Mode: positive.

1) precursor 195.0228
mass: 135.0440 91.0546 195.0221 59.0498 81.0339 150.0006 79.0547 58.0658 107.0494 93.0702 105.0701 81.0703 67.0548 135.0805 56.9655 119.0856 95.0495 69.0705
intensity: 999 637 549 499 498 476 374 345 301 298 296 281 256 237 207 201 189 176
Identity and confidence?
Small ions: 107.0494 C7H7O+, 95.0495 C6H7O+, 91.0546 C7H7+, 81.0339 C5H5O+, 79.0547 C6H7+, 67.0548 C5H7+. Formula candidates: C8H7N2O2S+ 0.33. Observed at 2.1 min.

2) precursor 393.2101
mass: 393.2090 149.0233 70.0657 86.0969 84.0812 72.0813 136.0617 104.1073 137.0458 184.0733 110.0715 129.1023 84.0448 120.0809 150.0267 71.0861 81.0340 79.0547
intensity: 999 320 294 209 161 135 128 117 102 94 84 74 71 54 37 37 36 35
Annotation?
Small ions: 120.0809 C8H10N+, 110.0715 C5H8N3+, 104.1073 C5H14NO+, 86.0969 C5H12N+, 84.0812 C5H10N+, 84.0448 C4H6NO+, 81.0340 C5H5O+, 79.0547 C6H7+, 72.0813 C4H10N+, 71.0861 C5H11+, 70.0657 C4H8N+. Observed at 2.1 min.

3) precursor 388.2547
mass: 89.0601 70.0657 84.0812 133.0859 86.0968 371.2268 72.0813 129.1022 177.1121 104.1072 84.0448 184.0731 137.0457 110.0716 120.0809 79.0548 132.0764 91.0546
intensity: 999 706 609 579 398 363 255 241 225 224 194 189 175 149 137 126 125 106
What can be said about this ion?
Ion formula C16H38NO9+; adduct and structure open. This scan alone may not settle the call. Estimated probability 0.94. Observed at 2.2 min.
Peak formulas, by exact mass: 79.0548: C6H7+; 89.0601: C4H9O2+; 91.0546: C7H7+; 133.0859: C6H13O3+; 137.0457: C4H9O5+; 177.1121: C8H17O4+; 184.0731: C9H12O4+•; 371.2268: C16H35O9+ (loss of NH3)

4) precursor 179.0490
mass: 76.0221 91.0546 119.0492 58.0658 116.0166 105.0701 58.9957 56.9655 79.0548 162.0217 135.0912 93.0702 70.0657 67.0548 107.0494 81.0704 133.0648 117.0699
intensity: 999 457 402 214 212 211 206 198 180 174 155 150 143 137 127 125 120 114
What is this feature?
Likely Cys-gly, NC(CS)C(=O)NCC(=O)O or a close isomer (C5H10N2O3S, [M+H]+). Observed at 2.2 min.

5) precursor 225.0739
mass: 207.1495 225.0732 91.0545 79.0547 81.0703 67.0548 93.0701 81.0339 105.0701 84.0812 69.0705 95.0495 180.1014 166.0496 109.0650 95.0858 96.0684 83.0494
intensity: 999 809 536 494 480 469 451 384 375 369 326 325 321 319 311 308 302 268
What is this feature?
Small ions: 109.0650 C7H9O+, 95.0858 C7H11+, 95.0495 C6H7O+, 93.0701 C7H9+, 83.0494 C5H7O+, 81.0703 C6H9+, 81.0339 C5H5O+, 79.0547 C6H7+, 69.0705 C5H9+, 67.0548 C5H7+. Observed at 2.2 min.

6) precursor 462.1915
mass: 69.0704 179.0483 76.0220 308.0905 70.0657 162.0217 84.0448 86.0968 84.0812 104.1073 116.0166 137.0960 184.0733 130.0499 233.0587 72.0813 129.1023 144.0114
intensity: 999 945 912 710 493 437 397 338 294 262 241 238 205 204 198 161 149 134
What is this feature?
Tentative composition C19H32N3O8S+. This ion alone may not settle the call. Estimated probability 0.52. Observed at 2.2 min.
Peak formulas, by exact mass: 69.0704: C5H9+; 70.0657: C4H8N+; 72.0813: C4H10N+; 76.0220: C2H6NS+; 84.0448: C4H6NO+; 84.0812: C5H10N+; 86.0968: C5H12N+; 104.1073: C5H14NO+; 116.0166: C4H6NOS+; 129.1023: C6H13N2O+; 130.0499: C5H8NO3+; 137.0960: C9H13O+; 144.0114: C5H6NO2S+; 184.0733: C9H12O4+•; 308.0905: C10H18N3O6S+

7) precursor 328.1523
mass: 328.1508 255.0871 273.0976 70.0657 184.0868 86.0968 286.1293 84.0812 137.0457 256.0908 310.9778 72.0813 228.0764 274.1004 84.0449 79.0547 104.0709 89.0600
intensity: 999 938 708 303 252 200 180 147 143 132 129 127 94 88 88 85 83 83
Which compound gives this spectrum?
Small ions: 104.0709 C4H10NO2+, 89.0600 C4H9O2+, 86.0968 C5H12N+, 84.0812 C5H10N+, 84.0449 C4H6NO+, 79.0547 C6H7+, 72.0813 C4H10N+, 70.0657 C4H8N+. Observed at 2.2 min.

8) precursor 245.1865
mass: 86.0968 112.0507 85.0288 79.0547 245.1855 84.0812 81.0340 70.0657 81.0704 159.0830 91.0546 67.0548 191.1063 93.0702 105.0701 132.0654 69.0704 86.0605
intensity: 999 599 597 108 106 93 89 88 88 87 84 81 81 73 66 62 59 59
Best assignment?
Tentative composition C12H25N2O3+. The call may need more than this one scan. Estimated probability 0.57. Observed at 2.2 min.
Peak formulas, by exact mass: 67.0548: C5H7+; 69.0704: C5H9+; 70.0657: C4H8N+; 79.0547: C6H7+; 81.0340: C5H5O+; 81.0704: C6H9+; 84.0812: C5H10N+; 85.0288: C4H5O2+; 86.0605: C4H8NO+; 86.0968: C5H12N+; 91.0546: C7H7+; 93.0702: C7H9+; 105.0701: C8H9+; 132.0654: C5H10NO3+; 245.1855: precursor

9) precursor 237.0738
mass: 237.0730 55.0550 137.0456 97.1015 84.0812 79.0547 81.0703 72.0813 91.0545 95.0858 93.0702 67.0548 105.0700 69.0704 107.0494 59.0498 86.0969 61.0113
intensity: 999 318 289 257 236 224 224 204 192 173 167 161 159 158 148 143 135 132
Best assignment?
Small ions: 107.0494 C7H7O+, 105.0700 C8H9+, 97.1015 C7H13+, 95.0858 C7H11+, 93.0702 C7H9+, 91.0545 C7H7+, 86.0969 C5H12N+, 84.0812 C5H10N+, 81.0703 C6H9+, 79.0547 C6H7+, 72.0813 C4H10N+, 69.0704 C5H9+, 67.0548 C5H7+, 59.0498 C3H7O+, 55.0550 C4H7+. Observed at 2.2 min.

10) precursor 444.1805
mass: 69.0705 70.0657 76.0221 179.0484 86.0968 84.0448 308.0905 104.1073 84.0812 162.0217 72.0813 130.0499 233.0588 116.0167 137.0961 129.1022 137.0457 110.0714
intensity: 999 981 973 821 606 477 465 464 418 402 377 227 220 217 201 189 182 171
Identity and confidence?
C19H30N3O7S+; most likely C19H29N3O7S as [M+H]+. No structure assigned. Estimated probability 0.82. Observed at 2.2 min.
Possible structures for C19H29N3O7S [M+H]+ (probability): 20% CCCCC=CC=CC(=O)NC(CCC(=O)NC(CS)C(=O)NCC(=O)O)C(=O)O (in silico); 80% none of these
Peak formulas, by exact mass: 69.0705: C5H9+; 70.0657: C4H8N+; 72.0813: C4H10N+; 76.0221: C2H6NS+; 84.0448: C4H6NO+; 84.0812: C5H10N+; 86.0968: C5H12N+; 104.1073: C5H14NO+; 110.0714: C5H8N3+; 116.0167: C4H6NOS+; 129.1022: C6H13N2O+; 130.0499: C5H8NO3+; 137.0457: C4H9O5+; 137.0961: C9H13O+; 179.0484: C5H11N2O3S+; 308.0905: C10H18N3O6S+

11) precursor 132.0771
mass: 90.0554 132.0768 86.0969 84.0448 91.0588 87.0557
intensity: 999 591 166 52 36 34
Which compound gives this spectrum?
Likely Creatine, CN(CC(=O)O)C(=N)N (C4H9N3O2, [M+H]+). Likely class: Carboxylic acids and derivatives. Estimated probability 0.88. Observed at 2.2 min.
Possible structures for C4H9N3O2 [M+H]+ (probability): 88% Creatine, CN(CC(=O)O)C(=N)N; 12% none of these
Peak formulas, by exact mass: 90.0554: C3H8NO2+ (loss of CH2N2); 132.0768: precursor

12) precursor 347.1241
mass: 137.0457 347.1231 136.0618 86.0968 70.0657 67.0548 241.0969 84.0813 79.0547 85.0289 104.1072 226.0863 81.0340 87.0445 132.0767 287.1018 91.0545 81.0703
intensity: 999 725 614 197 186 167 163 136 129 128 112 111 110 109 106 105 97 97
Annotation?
Tentative composition C17H19N2O6+. The call may need more than this one scan. Estimated probability 0.56. Observed at 2.2 min.
Peak formulas, by exact mass: 67.0548: C5H7+; 70.0657: C4H8N+; 79.0547: C6H7+; 81.0340: C5H5O+; 81.0703: C6H9+; 84.0813: C5H10N+; 85.0289: C4H5O2+; 86.0968: C5H12N+; 87.0445: C4H7O2+; 91.0545: C7H7+; 136.0618: C4H10NO4+; 137.0457: C4H9O5+; 226.0863: C14H12NO2+; 241.0969: C14H13N2O2+; 347.1231: precursor

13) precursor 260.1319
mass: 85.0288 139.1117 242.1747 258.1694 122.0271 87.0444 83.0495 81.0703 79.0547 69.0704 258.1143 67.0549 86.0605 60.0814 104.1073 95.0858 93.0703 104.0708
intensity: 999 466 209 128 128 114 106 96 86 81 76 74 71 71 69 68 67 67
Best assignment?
C12H22NO3S+; most likely C12H21NO3S as [M+H]+. No structure assigned. Estimated probability 0.71. Observed at 2.2 min.
Peak formulas, by exact mass: 60.0814: C3H10N+; 67.0549: C5H7+; 69.0704: C5H9+; 79.0547: C6H7+; 81.0703: C6H9+; 83.0495: C5H7O+; 85.0288: C4H5O2+; 86.0605: C4H8NO+; 87.0444: C4H7O2+; 93.0703: C7H9+; 95.0858: C7H11+; 104.0708: C4H10NO2+; 104.1073: C5H14NO+; 122.0271: C3H8NO2S+; 139.1117: C9H15O+

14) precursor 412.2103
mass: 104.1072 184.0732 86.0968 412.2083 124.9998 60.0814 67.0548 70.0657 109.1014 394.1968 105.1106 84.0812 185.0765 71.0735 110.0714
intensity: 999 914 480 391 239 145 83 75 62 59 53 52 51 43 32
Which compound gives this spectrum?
A weak lead: LPC 9:1;O, C17H34NO8P, [M+H]+. Estimated probability 0.75. Observed at 2.2 min.
Peak formulas, by exact mass: 60.0814: C3H10N+; 67.0548: C5H7+; 70.0657: C4H8N+; 84.0812: C5H10N+; 86.0968: C5H12N+; 104.1072: C5H14NO+; 109.1014: C8H13+; 124.9998: C2H6O4P+; 184.0732: C5H15NO4P+; 412.2083: precursor

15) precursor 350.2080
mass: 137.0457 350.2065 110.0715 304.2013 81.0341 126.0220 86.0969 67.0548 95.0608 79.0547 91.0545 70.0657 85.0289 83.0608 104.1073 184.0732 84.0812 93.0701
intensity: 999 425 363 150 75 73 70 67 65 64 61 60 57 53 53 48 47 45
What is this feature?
Small ions: 110.0715 C5H8N3+, 104.1073 C5H14NO+, 95.0608 C5H7N2+, 91.0545 C7H7+, 86.0969 C5H12N+, 85.0289 C4H5O2+, 83.0608 C4H7N2+, 81.0341 C5H5O+, 79.0547 C6H7+, 70.0657 C4H8N+, 67.0548 C5H7+. Observed at 2.2 min.

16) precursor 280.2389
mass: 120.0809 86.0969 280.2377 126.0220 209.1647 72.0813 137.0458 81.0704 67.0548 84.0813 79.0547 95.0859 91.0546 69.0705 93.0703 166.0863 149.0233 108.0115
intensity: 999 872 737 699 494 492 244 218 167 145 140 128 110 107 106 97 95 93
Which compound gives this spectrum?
Small ions: 120.0809 C8H10N+, 95.0859 C7H11+, 93.0703 C7H9+, 91.0546 C7H7+, 86.0969 C5H12N+, 84.0813 C5H10N+, 81.0704 C6H9+, 79.0547 C6H7+, 72.0813 C4H10N+, 69.0705 C5H9+, 67.0548 C5H7+. Observed at 2.2 min.

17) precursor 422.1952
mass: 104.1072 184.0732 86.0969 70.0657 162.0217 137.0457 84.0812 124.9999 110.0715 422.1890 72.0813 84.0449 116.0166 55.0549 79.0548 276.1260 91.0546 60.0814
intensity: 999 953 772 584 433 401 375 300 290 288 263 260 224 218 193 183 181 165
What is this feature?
Small ions: 110.0715 C5H8N3+, 104.1072 C5H14NO+, 91.0546 C7H7+, 86.0969 C5H12N+, 84.0812 C5H10N+, 84.0449 C4H6NO+, 79.0548 C6H7+, 72.0813 C4H10N+, 70.0657 C4H8N+, 60.0814 C3H10N+, 55.0549 C4H7+. Observed at 2.2 min.

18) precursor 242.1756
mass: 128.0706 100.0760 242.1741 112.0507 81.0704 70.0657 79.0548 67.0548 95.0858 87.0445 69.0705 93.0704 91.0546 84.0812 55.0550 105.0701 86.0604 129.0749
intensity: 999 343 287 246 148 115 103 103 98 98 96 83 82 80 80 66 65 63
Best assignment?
Tentative composition C13H24NO3+. This scan alone may not settle the call. Estimated probability 0.77. Observed at 2.2 min.
Peak formulas, by exact mass: 55.0550: C4H7+; 67.0548: C5H7+; 69.0705: C5H9+; 70.0657: C4H8N+; 79.0548: C6H7+; 81.0704: C6H9+; 84.0812: C5H10N+; 86.0604: C4H8NO+; 87.0445: C4H7O2+; 91.0546: C7H7+; 93.0704: C7H9+; 95.0858: C7H11+; 100.0760: C5H10NO+; 105.0701: C8H9+; 128.0706: C6H10NO2+; 242.1741: precursor

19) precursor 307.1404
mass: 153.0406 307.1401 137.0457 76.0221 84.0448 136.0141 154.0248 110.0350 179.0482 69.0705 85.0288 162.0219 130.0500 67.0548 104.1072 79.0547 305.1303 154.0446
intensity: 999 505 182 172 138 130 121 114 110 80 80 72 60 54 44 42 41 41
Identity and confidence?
Small ions: 130.0500 C5H8NO3+, 110.0350 C4H4N3O+, 85.0288 C4H5O2+, 84.0448 C4H6NO+, 69.0705 C5H9+, 67.0548 C5H7+. Observed at 2.2 min.

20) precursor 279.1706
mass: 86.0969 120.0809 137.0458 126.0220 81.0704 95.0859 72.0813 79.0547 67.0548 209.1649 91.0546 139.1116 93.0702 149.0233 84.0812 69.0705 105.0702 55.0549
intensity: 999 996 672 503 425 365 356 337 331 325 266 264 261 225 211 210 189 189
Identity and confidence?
Tentative composition C15H23N2O3+. This scan alone may not settle the call. Estimated probability 0.51. Observed at 2.2 min.
Peak formulas, by exact mass: 55.0549: C4H7+; 67.0548: C5H7+; 69.0705: C5H9+; 72.0813: C4H10N+; 79.0547: C6H7+; 81.0704: C6H9+; 84.0812: C5H10N+; 86.0969: C5H12N+; 91.0546: C7H7+; 93.0702: C7H9+; 95.0859: C7H11+; 105.0702: C8H9+; 120.0809: C8H10N+; 139.1116: C9H15O+; 149.0233: C8H5O3+; 209.1649: C12H21N2O+ (loss of C3H2O2)

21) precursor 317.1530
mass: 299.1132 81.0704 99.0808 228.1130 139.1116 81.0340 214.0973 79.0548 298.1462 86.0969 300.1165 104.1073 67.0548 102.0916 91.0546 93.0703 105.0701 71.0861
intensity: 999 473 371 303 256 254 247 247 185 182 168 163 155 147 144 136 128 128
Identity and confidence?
Tentative composition C14H25N2O4S+. This ion alone may not settle the call. Estimated probability 0.85. Observed at 2.2 min.
Peak formulas, by exact mass: 67.0548: C5H7+; 71.0861: C5H11+; 79.0548: C6H7+; 81.0340: C5H5O+; 81.0704: C6H9+; 86.0969: C5H12N+; 91.0546: C7H7+; 93.0703: C7H9+; 99.0808: C6H11O+; 102.0916: C5H12NO+; 104.1073: C5H14NO+; 105.0701: C8H9+; 139.1116: C9H15O+

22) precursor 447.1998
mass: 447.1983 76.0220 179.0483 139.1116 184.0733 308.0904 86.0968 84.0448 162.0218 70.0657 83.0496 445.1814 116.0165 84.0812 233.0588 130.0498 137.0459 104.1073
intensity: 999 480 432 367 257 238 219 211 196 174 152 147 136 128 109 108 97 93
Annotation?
Formula candidates: C23H29F2N4OS+ 0.78. The first would be C23H28F2N4OS as [M+H]+. Under C23H29F2N4OS+: peaks explained: 139.1116 C9H15O+, 137.0459 C5H5N4O+, 116.0165 C4H6NOS+, 104.1073 C5H14NO+, 86.0968 C5H12N+, 84.0812 C5H10N+, 84.0448 C4H6NO+, 83.0496 C5H7O+, 76.0220 C2H6NS+, 70.0657 C4H8N+. Observed at 2.3 min.

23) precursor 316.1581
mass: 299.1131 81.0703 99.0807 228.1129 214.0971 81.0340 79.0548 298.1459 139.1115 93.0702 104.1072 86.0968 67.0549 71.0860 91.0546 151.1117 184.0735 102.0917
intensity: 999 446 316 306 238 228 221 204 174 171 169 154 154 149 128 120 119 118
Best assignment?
Small ions: 104.1072 C5H14NO+, 102.0917 C5H12NO+, 99.0807 C6H11O+, 93.0702 C7H9+, 91.0546 C7H7+, 86.0968 C5H12N+, 81.0703 C6H9+, 81.0340 C5H5O+, 79.0548 C6H7+, 71.0860 C5H11+, 67.0549 C5H7+. Observed at 2.3 min.

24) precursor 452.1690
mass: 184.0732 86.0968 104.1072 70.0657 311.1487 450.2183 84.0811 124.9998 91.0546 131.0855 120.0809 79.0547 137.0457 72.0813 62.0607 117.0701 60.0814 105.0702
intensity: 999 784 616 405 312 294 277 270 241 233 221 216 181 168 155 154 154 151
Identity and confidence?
Small ions: 131.0855 C10H11+, 120.0809 C8H10N+, 117.0701 C9H9+, 105.0702 C8H9+, 104.1072 C5H14NO+, 91.0546 C7H7+, 86.0968 C5H12N+, 84.0811 C5H10N+, 79.0547 C6H7+, 72.0813 C4H10N+, 70.0657 C4H8N+, 62.0607 C2H8NO+, 60.0814 C3H10N+. Observed at 2.3 min.

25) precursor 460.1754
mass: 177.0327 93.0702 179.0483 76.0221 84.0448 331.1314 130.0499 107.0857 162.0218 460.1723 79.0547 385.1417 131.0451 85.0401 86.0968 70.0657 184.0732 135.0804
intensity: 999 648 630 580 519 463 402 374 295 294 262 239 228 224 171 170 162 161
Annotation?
Tentative composition C19H30N3O8S+. Estimated probability 0.59. Observed at 2.3 min.
Possible structures for C19H29N3O8S [M+H]+ (probability): 18% CCC=CC=CC(CC(=O)O)SCC(NC(=O)CCC(N)C(=O)O)C(=O)NCC(=O)O (in silico); 82% none of these
Peak formulas, by exact mass: 70.0657: C4H8N+; 76.0221: C2H6NS+; 79.0547: C6H7+; 84.0448: C4H6NO+; 85.0401: C3H5N2O+; 86.0968: C5H12N+; 93.0702: C7H9+; 107.0857: C8H11+; 130.0499: C5H8NO3+; 131.0451: C4H7N2O3+; 135.0804: C9H11O+; 162.0218: C5H8NO3S+; 177.0327: C5H9N2O3S+; 184.0732: C9H12O4+•; 460.1723: precursor

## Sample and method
Species: Mus musculus
Acquired on: Q Exactive
Study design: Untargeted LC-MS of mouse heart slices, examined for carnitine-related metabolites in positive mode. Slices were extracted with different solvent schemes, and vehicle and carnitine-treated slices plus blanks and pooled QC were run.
Extract: methanol-water (1:1)
Treatment: carnitine
Material: heart slices
Latitude and longitude as deposited: 35.19 N, 97.44 W
Method: C8 column, positive mode, Q Exactive
Study: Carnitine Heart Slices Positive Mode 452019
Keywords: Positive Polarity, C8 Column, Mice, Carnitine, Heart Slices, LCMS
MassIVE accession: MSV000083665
